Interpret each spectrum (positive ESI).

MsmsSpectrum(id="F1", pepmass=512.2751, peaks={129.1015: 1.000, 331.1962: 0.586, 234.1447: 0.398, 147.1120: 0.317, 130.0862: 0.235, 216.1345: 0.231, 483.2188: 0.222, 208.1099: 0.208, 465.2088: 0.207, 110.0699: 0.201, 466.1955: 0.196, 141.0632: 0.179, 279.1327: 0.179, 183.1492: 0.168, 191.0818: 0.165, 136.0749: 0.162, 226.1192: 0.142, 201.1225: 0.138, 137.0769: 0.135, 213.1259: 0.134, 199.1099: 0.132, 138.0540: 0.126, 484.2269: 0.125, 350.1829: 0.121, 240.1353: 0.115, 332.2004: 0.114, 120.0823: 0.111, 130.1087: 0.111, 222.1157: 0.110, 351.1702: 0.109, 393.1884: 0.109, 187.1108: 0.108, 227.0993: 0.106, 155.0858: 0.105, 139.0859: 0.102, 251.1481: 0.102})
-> By mass alone: 155.0858 C12H11+, 147.1120 C6H15N2O2+. RT = 163 s

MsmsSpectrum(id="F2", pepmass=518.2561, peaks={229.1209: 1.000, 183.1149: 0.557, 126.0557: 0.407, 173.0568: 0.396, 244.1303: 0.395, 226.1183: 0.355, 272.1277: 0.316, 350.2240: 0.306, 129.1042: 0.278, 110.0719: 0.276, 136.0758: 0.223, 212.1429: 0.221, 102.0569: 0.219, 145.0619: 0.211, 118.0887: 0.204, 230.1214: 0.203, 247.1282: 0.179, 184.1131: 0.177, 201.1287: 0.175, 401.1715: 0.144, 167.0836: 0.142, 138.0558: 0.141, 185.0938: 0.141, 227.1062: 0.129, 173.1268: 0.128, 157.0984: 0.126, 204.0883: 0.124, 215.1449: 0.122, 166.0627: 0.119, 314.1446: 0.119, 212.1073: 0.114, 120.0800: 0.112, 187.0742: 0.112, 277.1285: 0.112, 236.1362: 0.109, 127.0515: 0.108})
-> By mass alone: 136.0758 C8H10NO+, 126.0557 C6H8NO2+. RT = 164 s

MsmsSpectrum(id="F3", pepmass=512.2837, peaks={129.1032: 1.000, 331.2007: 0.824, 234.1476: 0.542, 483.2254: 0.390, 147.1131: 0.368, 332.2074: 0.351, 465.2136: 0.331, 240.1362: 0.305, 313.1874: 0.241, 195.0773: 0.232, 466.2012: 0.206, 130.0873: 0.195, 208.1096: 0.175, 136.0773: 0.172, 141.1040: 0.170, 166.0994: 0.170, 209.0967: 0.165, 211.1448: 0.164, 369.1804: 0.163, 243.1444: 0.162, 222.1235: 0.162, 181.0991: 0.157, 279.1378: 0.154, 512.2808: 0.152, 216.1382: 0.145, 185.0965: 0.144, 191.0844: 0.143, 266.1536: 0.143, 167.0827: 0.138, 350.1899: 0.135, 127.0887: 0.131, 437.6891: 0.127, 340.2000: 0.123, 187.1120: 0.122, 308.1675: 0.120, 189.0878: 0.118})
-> Not annotated. RT = 164 s

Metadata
Sample origin: Homo sapiens
MS platform: maXis
Preparation in this study: C18 reversed-phase LC-MS/MS, positive polarity, maXis instrument.
Sample: material: stool; method: C18 LC-MS/MS, positive mode, maXis; clinical group: inflammatory bowel disease
Dataset: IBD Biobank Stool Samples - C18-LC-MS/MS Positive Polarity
Tags: Human, IBD, Stool
MassIVE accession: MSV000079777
